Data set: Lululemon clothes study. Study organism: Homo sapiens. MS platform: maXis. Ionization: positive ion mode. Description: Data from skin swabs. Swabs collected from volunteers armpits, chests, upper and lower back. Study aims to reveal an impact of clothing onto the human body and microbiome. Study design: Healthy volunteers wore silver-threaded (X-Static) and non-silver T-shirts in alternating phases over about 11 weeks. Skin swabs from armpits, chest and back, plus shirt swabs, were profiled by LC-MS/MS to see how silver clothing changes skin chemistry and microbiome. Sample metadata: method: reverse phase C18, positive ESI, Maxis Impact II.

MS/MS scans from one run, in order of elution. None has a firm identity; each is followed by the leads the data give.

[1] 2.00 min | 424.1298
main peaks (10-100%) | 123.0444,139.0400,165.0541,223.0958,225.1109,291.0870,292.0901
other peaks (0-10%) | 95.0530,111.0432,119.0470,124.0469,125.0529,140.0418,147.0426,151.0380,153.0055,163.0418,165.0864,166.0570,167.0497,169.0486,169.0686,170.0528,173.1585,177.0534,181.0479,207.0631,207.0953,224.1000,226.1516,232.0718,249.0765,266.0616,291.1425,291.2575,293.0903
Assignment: Candidate ion formulas, none certain: C25H18N3O4+ (94% of fragment height). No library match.

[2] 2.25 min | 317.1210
main peaks (10-100%) | 115.0378 [C5H7O3+],149.0569,167.0696 [C9H11O3+],182.0574,183.0627,184.0740,185.0794 [C9H13O4+],194.0562,195.0625,197.0808 [C10H13O4+],209.0805 [C11H13O4+],210.0851,227.0915 [C11H15O5+],228.0933,251.0905 [C13H15O5+],263.0908 [C14H15O5+],281.1013 [C14H17O6+],282.1022,299.1117 [C14H19O7+],317.1215 [C14H21O8+ (precursor)]
other peaks (0-10%) | 91.0388 [C3H7O3+],95.0101,102.0913,163.0393 [C9H7O3+],179.0332,186.0833,192.0768,198.0851,206.0517,208.0740,219.0615,220.0739,223.0993,232.0805,235.0974 [C13H15O4+],300.1173
Assignment: C14H21O8+; most likely C14H20O8 as [M+H]+. No structure assigned.

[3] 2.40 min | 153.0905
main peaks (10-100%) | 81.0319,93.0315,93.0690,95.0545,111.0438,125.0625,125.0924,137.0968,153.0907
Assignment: Tentative composition C9H13O2+.

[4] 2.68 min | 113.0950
main peaks (10-100%) | 93.0727,95.0467,95.0840 [C7H11+],96.0843,113.0948 [C7H13O+ (precursor)]
other peaks (0-10%) | 110.1160
Assignment: C7H13O+; most likely C7H12O as [M+H]+. No structure assigned. A better scan would help confirm this.
Ranked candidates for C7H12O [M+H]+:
- 0.49 2-methylcyclohexanone, CC1CCCCC1=O
- 0.04 4-Heptenal, CCC=CCCC=O
- 0.04 5-Methyl-5-hexen-2-one, C=C(C)CCC(C)=O
- 0.04 5-Hepten-2-one, CC=CCCC(C)=O
- 0.04 4-methylcyclohexanone, CC1CCC(=O)CC1
- 0.35 none of these

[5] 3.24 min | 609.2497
main peaks (10-100%) | 83.0510 [C5H7O+],107.0477 [C7H7O+],133.0535,145.0519,211.0768 [C14H11O2+],213.0215,223.0770 [C15H11O2+],237.0961 [C9H17O7+],238.0986,247.0713,253.0944 [C9H17O8+],257.1341 [C20H17+],261.1285 [C19H17O+],279.1354 [C19H19O2+],283.0681 [C9H15O10+],289.1212 [C20H17O2+],297.1498 [C19H21O3+],298.1519,307.1617,310.1637,315.1660 [C12H27O9+],316.1739,321.1537 [C14H25O8+],323.1765 [C25H23+],333.1183 [C14H21O9+],333.1453 [C22H21O3+],345.1507 [C16H25O8+],352.1975,353.2283,372.1669,381.1443,411.1815,448.2429,504.1806,561.8572,606.1989
Assignment: Tentative composition C30H41O13+. A better scan would help confirm this.

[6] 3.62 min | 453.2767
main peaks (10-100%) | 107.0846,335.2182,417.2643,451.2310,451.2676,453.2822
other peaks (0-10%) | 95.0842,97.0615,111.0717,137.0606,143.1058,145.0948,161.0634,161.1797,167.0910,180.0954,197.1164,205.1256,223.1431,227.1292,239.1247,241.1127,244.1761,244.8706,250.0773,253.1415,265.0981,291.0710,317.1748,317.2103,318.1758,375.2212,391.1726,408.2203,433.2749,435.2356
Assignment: Precursor loses HF to 433.2749, C2H7N to 408.2203. No confident formula. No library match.

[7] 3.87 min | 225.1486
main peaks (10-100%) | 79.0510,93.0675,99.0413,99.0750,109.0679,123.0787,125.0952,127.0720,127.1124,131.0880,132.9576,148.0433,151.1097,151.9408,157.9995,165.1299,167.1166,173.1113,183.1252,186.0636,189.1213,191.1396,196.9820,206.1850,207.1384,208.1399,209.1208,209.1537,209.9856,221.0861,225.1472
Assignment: Tentative composition C13H21O3+. Much of the strong signal is not assigned to this ion.

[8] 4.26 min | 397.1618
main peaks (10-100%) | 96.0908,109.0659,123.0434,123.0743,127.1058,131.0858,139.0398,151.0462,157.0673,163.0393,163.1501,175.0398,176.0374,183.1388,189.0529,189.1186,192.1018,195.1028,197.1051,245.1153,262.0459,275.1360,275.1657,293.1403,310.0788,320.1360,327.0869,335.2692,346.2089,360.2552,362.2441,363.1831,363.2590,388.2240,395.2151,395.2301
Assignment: Small ions: 163.1501 C12H19+. Candidate ion formulas, none certain: C21H26NaO6+ (77% of fragment height). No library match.

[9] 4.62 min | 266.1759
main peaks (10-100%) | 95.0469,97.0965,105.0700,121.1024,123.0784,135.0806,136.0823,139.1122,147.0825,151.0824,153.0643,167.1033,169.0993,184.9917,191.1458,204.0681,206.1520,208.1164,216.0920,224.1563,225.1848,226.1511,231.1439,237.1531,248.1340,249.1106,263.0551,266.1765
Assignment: Tentative composition C15H24NO3+. Much of the strong signal is not assigned to this ion.

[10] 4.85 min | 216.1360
main peaks (10-100%) | 144.0813 [C10H10N+],199.0974,216.1393 [C14H18NO+ (precursor)]
other peaks (0-10%) | 113.0953 [C7H13O+],123.0806 [C8H11O+],159.1025,172.0742 [C11H10NO+],174.0923 [C11H12NO+],186.0876,187.0914,188.1023,197.1185,201.1032
Assignment: Tentative composition C14H18NO+. A better scan would help confirm this.

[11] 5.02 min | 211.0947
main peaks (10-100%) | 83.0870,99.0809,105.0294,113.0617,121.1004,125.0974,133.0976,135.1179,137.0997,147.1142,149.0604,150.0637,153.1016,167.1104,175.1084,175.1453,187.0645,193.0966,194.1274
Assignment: Tentative composition C11H15O4+. A better scan would help confirm this.

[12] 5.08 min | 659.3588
main peaks (10-100%) | 163.1081,164.1128,171.1013 [C9H15O3+],173.0975 [C12H13O+],181.1299,182.1239,189.0979,191.1036,207.1324,227.1283 [C12H19O4+],241.1417 [C13H21O4+],245.1374 [C12H21O5+],245.2286 [C18H29+],266.1492,283.1557 [C15H23O5+],309.1481 [C20H21O3+],349.2052 [C20H29O5+],396.6937,397.2248 [C21H33O7+],398.2243,407.2386 [C23H35O6+],415.2361 [C21H35O8+],451.2271,453.2471 [C24H37O8+],454.2603,471.2650,472.2884,587.3235 [C33H47O9+],605.3265 [C33H49O10+],606.3414,621.3231,623.3436 [C33H51O11+],624.3382,641.3373,641.3538 [C33H53O12+],656.3607
Assignment: Tentative composition C33H55O13+. A better scan would help confirm this.

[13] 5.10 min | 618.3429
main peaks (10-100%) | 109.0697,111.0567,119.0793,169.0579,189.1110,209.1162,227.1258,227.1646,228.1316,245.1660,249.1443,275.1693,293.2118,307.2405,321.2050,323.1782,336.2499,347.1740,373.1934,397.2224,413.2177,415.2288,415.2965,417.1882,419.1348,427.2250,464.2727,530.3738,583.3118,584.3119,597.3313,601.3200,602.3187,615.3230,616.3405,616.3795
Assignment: Precursor loses NH3 to 601.3200, H2O + NH3 to 583.3118. Small ions: 111.0567 C5H7N2O+. No confident formula. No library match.

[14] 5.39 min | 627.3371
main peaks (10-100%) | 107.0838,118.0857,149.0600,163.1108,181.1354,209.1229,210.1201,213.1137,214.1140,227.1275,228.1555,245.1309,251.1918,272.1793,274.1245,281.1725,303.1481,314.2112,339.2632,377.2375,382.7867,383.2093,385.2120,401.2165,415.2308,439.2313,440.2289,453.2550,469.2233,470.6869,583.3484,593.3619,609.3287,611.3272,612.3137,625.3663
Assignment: Precursor loses H2O to 609.3287, CO2 to 583.3484. Small ions: 118.0857 C5H12NO2+. Candidate ion formulas, none certain: C33H47N4O8+ (87% of fragment height); C38H47N2O6+ (87% of fragment height). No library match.

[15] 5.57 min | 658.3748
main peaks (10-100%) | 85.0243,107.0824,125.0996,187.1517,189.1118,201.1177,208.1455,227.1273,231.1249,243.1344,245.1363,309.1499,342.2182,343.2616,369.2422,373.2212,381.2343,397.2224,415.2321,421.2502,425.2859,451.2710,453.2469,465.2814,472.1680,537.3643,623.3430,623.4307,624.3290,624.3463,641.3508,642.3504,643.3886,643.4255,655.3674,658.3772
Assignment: Precursor loses NH3 to 641.3508, H2O + NH3 to 623.3430. Candidate ion formulas, none certain: C28H56N3O14+ (87% of fragment height). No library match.

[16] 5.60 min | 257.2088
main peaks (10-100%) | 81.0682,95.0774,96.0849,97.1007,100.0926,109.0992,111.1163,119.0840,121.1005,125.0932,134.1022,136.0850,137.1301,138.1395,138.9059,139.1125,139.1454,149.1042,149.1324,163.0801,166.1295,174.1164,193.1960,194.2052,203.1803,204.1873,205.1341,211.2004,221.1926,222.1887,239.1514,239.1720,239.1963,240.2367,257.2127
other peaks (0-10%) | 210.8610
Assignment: Tentative composition C15H29O3+.
